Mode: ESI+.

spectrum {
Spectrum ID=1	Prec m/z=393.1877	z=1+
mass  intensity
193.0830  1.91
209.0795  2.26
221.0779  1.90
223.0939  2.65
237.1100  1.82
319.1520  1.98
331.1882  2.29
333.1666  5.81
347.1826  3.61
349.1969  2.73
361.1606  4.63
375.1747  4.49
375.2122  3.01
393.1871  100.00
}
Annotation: Ion formula probably C19H30NaO7+. tR 6.3 min.
Peak assignments: 193.0830 C9H14NaO3+; 209.0795 C11H13O4+ (loss of C8H17NaO3); 221.0779 C10H14NaO4+ (loss of C9H16O3); 223.0939 C10H16NaO4+ (loss of C9H14O3); 319.1520 C18H23O5+ (loss of CH7NaO2); 333.1666 C17H26NaO5+ (loss of C2H4O2); 347.1826 C18H28NaO5+ (loss of CH2O2); 349.1969 C18H30NaO5+ (loss of CO2); 361.1606 C18H26NaO6+ (loss of CH4O); 393.1871 precursor

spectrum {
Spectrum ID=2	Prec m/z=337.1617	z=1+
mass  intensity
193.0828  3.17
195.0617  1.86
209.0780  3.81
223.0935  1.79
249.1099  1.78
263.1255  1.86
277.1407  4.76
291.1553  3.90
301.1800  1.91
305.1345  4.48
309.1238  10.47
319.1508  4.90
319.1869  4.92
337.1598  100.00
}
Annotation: Ion formula probably C16H26NaO6+. This spectrum alone may not be enough to confirm it. tR 6.3 min.
Peak assignments: 193.0828 C9H14NaO3+ (loss of C7H12O3); 195.0617 C8H12NaO4+ (loss of C8H14O2); 209.0780 C9H14NaO4+ (loss of C7H12O2); 223.0935 C10H16NaO4+ (loss of C6H10O2); 277.1407 C14H22NaO4+ (loss of C2H4O2); 291.1553 C15H24NaO4+ (loss of CH2O2); 305.1345 C15H22NaO5+ (loss of CH4O); 319.1508 C16H24NaO5+ (loss of H2O); 337.1598 precursor

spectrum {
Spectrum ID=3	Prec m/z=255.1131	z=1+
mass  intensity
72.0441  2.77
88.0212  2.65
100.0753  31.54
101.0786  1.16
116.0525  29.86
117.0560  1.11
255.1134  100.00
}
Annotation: Tentatively diethylcarbamothioyl N,N-diethylcarbamate, CCN(CC)C(=O)OC(=S)N(CC)CC (C10H20N2O2S, [M+Na]+). tR 6.4 min.
Peak assignments: 72.0441 C3H6NO+ (loss of C7H14NNaOS); 88.0212 C3H6NS+ (loss of C7H14NNaO2); 100.0753 C5H10NO+ (loss of C5H10NNaOS); 116.0525 C5H10NS+ (loss of C5H10NNaO2); 255.1134 precursor

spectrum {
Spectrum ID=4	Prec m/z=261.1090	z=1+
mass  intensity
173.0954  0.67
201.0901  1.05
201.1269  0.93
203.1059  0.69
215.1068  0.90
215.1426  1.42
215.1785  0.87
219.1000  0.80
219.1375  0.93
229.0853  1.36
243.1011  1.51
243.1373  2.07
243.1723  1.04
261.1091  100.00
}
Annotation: Ion formula probably C13H18NaO4+. This scan alone may not settle the call. tR 6.5 min.

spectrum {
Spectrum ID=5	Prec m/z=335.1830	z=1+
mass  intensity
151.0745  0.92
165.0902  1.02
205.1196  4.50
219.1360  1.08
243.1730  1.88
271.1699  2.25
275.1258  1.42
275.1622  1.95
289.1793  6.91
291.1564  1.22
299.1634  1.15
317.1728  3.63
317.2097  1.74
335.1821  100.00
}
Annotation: Ion formula probably C19H27O5+. This scan alone may not settle the call. tR 6.8 min.
Peak assignments: 151.0745 C9H11O2+ (loss of C10H16O3); 165.0902 C10H13O2+ (loss of C9H14O3); 243.1730 C17H23O+ (loss of C2H4O4); 275.1258 C16H19O4+ (loss of C3H8O); 275.1622 C17H23O3+ (loss of C2H4O2); 289.1793 C18H25O3+ (loss of CH2O2); 299.1634 C19H23O3+ (loss of 2 H2O); 317.1728 C19H25O4+ (loss of H2O); 335.1821 precursor

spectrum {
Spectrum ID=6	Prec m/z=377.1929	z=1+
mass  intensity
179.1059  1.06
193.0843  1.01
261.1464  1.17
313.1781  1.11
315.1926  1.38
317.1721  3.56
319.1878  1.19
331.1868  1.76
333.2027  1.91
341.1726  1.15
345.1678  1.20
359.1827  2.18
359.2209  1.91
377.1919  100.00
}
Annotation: Ion formula probably C19H30NaO6+. tR 6.9 min.
Peak assignments: 179.1059 C11H15O2+ (loss of C8H15NaO4); 193.0843 C11H13O3+ (loss of C8H17NaO3); 315.1926 C18H28NaO3+ (loss of CH2O3); 317.1721 C17H26NaO4+ (loss of C2H4O2); 331.1868 C18H28NaO4+ (loss of CH2O2); 333.2027 C18H30NaO4+ (loss of CO2); 359.1827 C19H28NaO5+ (loss of H2O); 377.1919 precursor

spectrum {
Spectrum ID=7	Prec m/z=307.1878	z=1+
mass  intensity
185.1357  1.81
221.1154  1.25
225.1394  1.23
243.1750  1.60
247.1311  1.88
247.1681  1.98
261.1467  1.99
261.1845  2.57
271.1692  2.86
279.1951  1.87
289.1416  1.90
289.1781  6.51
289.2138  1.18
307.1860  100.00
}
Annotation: Precursor loses H2O to 289.1781, C2H6O to 261.1467. tR 6.9 min.

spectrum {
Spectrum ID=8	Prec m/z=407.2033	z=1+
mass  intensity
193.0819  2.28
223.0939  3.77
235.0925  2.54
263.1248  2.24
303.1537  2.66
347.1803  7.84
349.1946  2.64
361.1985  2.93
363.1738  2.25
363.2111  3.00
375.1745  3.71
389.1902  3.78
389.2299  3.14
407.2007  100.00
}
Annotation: Likely formula C20H32O7 ([M+Na]+, ion C20H32NaO7+). tR 6.9 min.
Peak assignments: 193.0819 C9H14NaO3+; 223.0939 C10H16NaO4+ (loss of C10H16O3); 235.0925 C11H16NaO4+ (loss of C9H16O3); 263.1248 C13H20NaO4+ (loss of C7H12O3); 407.2007 precursor

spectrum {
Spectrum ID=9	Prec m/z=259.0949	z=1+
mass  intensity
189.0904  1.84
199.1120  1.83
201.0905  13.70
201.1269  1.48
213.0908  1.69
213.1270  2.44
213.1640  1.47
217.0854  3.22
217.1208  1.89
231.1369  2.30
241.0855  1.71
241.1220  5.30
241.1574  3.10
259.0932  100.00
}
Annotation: Precursor loses C2H2O to 217.0854. tR 7.0 min.

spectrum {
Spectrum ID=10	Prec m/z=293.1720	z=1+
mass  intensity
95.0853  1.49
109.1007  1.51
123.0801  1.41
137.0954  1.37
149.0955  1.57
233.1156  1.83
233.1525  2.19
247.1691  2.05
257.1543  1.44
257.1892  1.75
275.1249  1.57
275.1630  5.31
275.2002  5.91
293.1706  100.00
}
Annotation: Likely formula C15H26O4 ([M+Na]+, ion C15H26NaO4+). This scan alone may not settle the call. tR 7.0 min.
Peak assignments: 95.0853 C7H11+ (loss of C8H15NaO4); 109.1007 C8H13+ (loss of C7H13NaO4); 123.0801 C8H11O+ (loss of C7H15NaO3); 137.0954 C9H13O+ (loss of C6H13NaO3); 149.0955 C10H13O+ (loss of C5H13NaO3); 233.1525 C15H21O2+ (loss of H5NaO2); 293.1706 precursor

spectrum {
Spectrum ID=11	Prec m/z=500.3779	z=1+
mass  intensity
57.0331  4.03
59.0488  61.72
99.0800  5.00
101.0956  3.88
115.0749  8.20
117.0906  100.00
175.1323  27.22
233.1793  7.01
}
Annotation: [M+NH4]+ of C24H50O9, probably PPG (8), CC(O)COC(C)COC(C)COC(C)COC(C)COC(C)COC(C)COC(C)CO. tR 7.1 min.
Possible structures for C24H50O9 [M+NH4]+ (probability): PPG (8), CC(O)COC(C)COC(C)COC(C)COC(C)COC(C)COC(C)COC(C)CO 0.72; CC(O)COC(C)COC(C)COC(C)COCC(C)OCC(C)OCC(C)OCC(C)O 0.06; not listed 0.22
Peak assignments: 57.0331 C3H5O+; 59.0488 C3H7O+; 99.0800 C6H11O+; 115.0749 C6H11O2+; 117.0906 C6H13O2+; 175.1323 C9H19O3+

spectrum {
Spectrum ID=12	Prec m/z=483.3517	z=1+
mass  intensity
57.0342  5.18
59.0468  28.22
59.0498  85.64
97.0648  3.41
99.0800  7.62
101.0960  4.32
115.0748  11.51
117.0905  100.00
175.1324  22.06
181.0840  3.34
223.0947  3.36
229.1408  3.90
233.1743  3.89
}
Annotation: Tentatively PPG (8), CC(O)COC(C)COC(C)COC(C)COC(C)COC(C)COC(C)COC(C)CO (C24H50O9, [M+H]+). tR 7.2 min.
Possible structures for C24H50O9 [M+H]+ (probability): PPG (8), CC(O)COC(C)COC(C)COC(C)COC(C)COC(C)COC(C)COC(C)CO 0.66; not listed 0.34
Peak assignments: 57.0342 C3H5O+; 59.0498 C3H7O+; 99.0800 C6H11O+; 101.0960 C6H13O+; 115.0748 C6H11O2+; 117.0905 C6H13O2+; 175.1324 C9H19O3+

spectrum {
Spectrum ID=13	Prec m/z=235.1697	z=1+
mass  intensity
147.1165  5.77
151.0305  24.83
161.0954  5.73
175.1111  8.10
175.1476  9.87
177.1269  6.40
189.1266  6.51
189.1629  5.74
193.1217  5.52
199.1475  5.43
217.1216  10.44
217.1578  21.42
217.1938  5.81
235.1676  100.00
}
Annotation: Composition C15H23O2+; not identified further. tR 7.2 min.
Peak assignments: 147.1165 C11H15+ (loss of C4H8O2); 161.0954 C11H13O+ (loss of C4H10O); 175.1111 C12H15O+ (loss of C3H8O); 175.1476 C13H19+ (loss of C2H4O2); 177.1269 C12H17O+ (loss of C3H6O); 189.1266 C13H17O+ (loss of C2H6O); 189.1629 C14H21+ (loss of CH2O2); 193.1217 C12H17O2+ (loss of C3H6); 199.1475 C15H19+ (loss of 2 H2O); 217.1578 C15H21O+ (loss of H2O); 235.1676 precursor

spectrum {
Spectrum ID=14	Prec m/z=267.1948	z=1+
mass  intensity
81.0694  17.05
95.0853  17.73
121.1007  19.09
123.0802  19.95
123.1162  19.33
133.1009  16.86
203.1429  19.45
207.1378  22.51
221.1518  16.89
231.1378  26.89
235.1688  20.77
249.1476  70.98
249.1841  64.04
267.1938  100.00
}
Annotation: Likely formula C16H26O3 ([M+H]+, ion C16H27O3+). tR 7.6 min.
Peak assignments: 81.0694 C6H9+ (loss of C10H18O3); 95.0853 C7H11+ (loss of C9H16O3); 121.1007 C9H13+ (loss of C7H14O3); 123.0802 C8H11O+ (loss of C8H16O2); 123.1162 C9H15+ (loss of C7H12O3); 133.1009 C10H13+ (loss of C6H14O3); 203.1429 C14H19O+ (loss of C2H8O2); 207.1378 C13H19O2+ (loss of C3H8O); 221.1518 C14H21O2+ (loss of C2H6O); 235.1688 C15H23O2+ (loss of CH4O); 249.1841 C16H25O2+ (loss of H2O); 267.1938 precursor

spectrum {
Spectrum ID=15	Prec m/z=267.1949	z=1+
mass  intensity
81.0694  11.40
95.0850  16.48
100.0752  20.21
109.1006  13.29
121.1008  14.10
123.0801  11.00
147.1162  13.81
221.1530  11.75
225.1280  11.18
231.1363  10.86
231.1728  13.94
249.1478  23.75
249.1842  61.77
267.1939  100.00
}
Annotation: Likely formula C16H26O3 ([M+H]+, ion C16H27O3+). tR 7.6 min.
Possible structures for C16H26O3 [M+H]+ (probability): 9-(5-propylfuran-2-yl)nonanoic acid, CCCc1ccc(CCCCCCCCC(=O)O)o1 0.08; 3,4-Dimethyl-5-propyl-2-furanheptanoic acid, CCCc1oc(CCCCCCC(=O)O)c(C)c1C 0.05; not listed 0.87
Peak assignments: 81.0694 C6H9+ (loss of C10H18O3); 95.0850 C7H11+ (loss of C9H16O3); 109.1006 C8H13+ (loss of C8H14O3); 121.1008 C9H13+ (loss of C7H14O3); 123.0801 C8H11O+ (loss of C8H16O2); 147.1162 C11H15+ (loss of C5H12O3); 221.1530 C14H21O2+ (loss of C2H6O); 231.1728 C16H23O+ (loss of 2 H2O); 249.1842 C16H25O2+ (loss of H2O); 267.1939 precursor

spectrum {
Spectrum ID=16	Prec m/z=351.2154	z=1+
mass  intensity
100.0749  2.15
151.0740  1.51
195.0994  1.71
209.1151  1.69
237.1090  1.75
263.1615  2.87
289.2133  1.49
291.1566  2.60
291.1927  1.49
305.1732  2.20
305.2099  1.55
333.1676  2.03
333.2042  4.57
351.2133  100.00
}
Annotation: Composition C20H31O5+; not identified further. tR 7.7 min.

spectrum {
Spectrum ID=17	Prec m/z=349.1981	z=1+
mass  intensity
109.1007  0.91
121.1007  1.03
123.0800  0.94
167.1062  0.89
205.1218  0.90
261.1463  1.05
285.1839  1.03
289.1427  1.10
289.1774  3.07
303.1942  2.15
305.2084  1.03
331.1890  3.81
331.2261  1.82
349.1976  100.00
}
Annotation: Likely formula C18H30O5 ([M+Na]+, ion C18H30NaO5+). This scan alone may not settle the call. tR 7.9 min.
Peak assignments: 109.1007 C8H13+; 121.1007 C9H13+; 123.0800 C8H11O+; 167.1062 C10H15O2+ (loss of C8H15NaO3); 205.1218 C13H17O2+ (loss of C5H13NaO3); 305.2084 C17H30NaO3+ (loss of CO2); 349.1976 precursor

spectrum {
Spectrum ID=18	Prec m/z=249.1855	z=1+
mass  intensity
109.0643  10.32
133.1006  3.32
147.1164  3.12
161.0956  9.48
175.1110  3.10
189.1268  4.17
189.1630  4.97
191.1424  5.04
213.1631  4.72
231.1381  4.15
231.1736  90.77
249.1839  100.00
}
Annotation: Precursor loses H2O to 231.1736. Small ions: 109.0643 C7H9O+. tR 8.0 min.

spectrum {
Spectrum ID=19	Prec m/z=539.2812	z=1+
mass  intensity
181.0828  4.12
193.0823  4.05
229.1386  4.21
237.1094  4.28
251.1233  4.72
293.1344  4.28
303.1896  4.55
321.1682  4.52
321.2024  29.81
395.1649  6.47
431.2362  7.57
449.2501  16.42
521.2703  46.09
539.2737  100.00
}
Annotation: Precursor loses H2O to 521.2703. tR 8.0 min.

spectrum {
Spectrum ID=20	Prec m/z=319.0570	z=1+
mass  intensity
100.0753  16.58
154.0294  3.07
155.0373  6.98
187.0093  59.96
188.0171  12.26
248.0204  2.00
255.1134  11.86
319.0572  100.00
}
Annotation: Likely formula C10H20N2O2S3 ([M+Na]+, ion C10H20N2NaO2S3+). tR 8.2 min.
Possible structures for C10H20N2O2S3 [M+Na]+ (probability): CCN(CC)C(=O)SSSC(=O)N(CC)CC (in silico) 0.20; not listed 0.80
Peak assignments: 100.0753 C5H10NO+; 154.0294 C5H9NNaOS+ (loss of C5H11NOS2); 188.0171 C5H11NNaOS2+ (loss of C5H9NOS); 255.1134 C10H20N2NaO2S+ (loss of S2); 319.0572 precursor

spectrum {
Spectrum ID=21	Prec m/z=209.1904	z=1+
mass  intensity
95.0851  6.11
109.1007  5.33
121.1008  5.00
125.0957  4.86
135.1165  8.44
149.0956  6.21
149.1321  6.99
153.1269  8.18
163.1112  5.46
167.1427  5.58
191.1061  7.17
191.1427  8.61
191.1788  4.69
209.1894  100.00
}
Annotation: Composition C14H25O+; not identified further. tR 8.3 min.
Peak assignments: 95.0851 C7H11+ (loss of C7H14O); 109.1007 C8H13+ (loss of C6H12O); 121.1008 C9H13+ (loss of C5H12O); 125.0957 C8H13O+ (loss of C6H12); 135.1165 C10H15+ (loss of C4H10O); 149.1321 C11H17+ (loss of C3H8O); 153.1269 C10H17O+ (loss of C4H8); 167.1427 C11H19O+ (loss of C3H6); 191.1788 C14H23+ (loss of H2O); 209.1894 precursor

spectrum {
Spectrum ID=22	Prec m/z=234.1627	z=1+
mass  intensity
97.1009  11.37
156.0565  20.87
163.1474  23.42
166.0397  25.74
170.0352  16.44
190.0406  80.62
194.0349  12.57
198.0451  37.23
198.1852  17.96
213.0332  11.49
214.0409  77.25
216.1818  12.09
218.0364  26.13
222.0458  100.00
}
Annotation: Precursor loses HCl to 198.1852. Small ions: 163.1474 C12H19+, 97.1009 C7H13+. tR 8.7 min.

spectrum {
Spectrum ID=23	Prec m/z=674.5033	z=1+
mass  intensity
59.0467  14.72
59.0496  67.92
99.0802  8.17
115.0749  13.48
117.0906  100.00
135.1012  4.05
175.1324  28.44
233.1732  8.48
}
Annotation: [M+NH4]+ of C33H68O12, probably PPG (11), CC(O)COC(C)COC(C)COC(C)COC(C)COC(C)COC(C)COC(C)COC(C)COC(C)COC(C)CO. tR 8.7 min.
Possible structures for C33H68O12 [M+NH4]+ (probability): PPG (11), CC(O)COC(C)COC(C)COC(C)COC(C)COC(C)COC(C)COC(C)COC(C)COC(C)COC(C)CO 0.88; not listed 0.12
Peak assignments: 59.0496 C3H7O+; 99.0802 C6H11O+; 115.0749 C6H11O2+; 117.0906 C6H13O2+; 135.1012 C6H15O3+; 175.1324 C9H19O3+; 233.1732 C12H25O4+

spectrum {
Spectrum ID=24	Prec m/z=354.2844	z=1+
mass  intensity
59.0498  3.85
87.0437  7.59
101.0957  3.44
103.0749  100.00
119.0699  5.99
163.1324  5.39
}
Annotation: Ion formula probably C17H40NO6+. Likely class: Organooxygen compounds. tR 8.9 min.
Possible structures for C17H36O6 [M+NH4]+ (probability): CCCCOCCOCCOCOCCOCCOCCCC 0.50; not listed 0.50
Peak assignments: 87.0437 C4H7O2+; 103.0749 C5H11O2+; 119.0699 C5H11O3+; 163.1324 C8H19O3+ (loss of C9H21NO3)

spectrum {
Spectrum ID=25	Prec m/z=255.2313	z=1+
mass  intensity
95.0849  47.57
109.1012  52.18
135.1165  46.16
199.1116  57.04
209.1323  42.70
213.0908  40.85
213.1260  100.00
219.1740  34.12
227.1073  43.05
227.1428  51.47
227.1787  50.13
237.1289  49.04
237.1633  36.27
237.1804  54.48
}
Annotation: Ion formula probably C16H31O2+. tR 9.1 min.

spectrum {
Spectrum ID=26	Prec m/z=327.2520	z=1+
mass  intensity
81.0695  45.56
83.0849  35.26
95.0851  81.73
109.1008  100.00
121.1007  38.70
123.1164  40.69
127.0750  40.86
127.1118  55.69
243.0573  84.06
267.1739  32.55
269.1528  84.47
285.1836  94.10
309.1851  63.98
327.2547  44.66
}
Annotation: Probably MG 16:2, C19H34O4, as [M+H]+. tR 9.1 min.
Peak assignments: 81.0695 C6H9+; 83.0849 C6H11+; 95.0851 C7H11+; 109.1008 C8H13+; 121.1007 C9H13+; 123.1164 C9H15+; 127.0750 C7H11O2+; 127.1118 C8H15O+; 327.2547 precursor

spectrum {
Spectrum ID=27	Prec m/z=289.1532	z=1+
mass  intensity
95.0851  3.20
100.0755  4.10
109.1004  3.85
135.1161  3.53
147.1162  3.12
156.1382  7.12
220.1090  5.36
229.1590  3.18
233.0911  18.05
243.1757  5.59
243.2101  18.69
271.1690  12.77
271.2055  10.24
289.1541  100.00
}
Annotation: Ion formula probably C12H27NaO4P+. This scan alone may not settle the call. tR 9.3 min.

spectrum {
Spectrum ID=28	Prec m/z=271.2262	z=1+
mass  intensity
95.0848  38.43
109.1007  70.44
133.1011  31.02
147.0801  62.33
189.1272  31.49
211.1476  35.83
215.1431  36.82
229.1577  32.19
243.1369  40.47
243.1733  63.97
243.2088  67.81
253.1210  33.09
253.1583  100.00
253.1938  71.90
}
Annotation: Ion formula probably C16H31O3+. This scan alone may not settle the call. tR 9.4 min.

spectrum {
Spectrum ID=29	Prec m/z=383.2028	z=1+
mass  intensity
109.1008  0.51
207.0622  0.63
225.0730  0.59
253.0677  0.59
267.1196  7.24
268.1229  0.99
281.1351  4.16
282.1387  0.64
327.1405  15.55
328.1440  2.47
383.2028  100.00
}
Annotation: [M+Na]+ of C18H32O7, probably Tributyl citrate, CCCCOC(=O)CC(O)(CC(=O)OCCCC)C(=O)OCCCC. tR 9.7 min.
Possible structures for C18H32O7 [M+Na]+ (probability): Tributyl citrate, CCCCOC(=O)CC(O)(CC(=O)OCCCC)C(=O)OCCCC 0.86; tris(2-methylpropyl) 2-hydroxypropane-1,2,3-tricarboxylate, CC(C)COC(=O)CC(O)(CC(=O)OCC(C)C)C(=O)OCC(C)C 0.06; not listed 0.08
Peak assignments: 207.0622 C9H12NaO4+ (loss of C9H20O3); 267.1196 C12H20NaO5+ (loss of C6H12O2); 281.1351 C13H22NaO5+ (loss of C5H10O2); 327.1405 C14H24NaO7+ (loss of C4H8); 383.2028 precursor

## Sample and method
Source given for the study: environmental samples
Mass spectrometer: LTQ Orbitrap Elite
Material: aerosol
Latitude and longitude as deposited: 32.63 N, 117.14 W
Setting: coastal air
Method: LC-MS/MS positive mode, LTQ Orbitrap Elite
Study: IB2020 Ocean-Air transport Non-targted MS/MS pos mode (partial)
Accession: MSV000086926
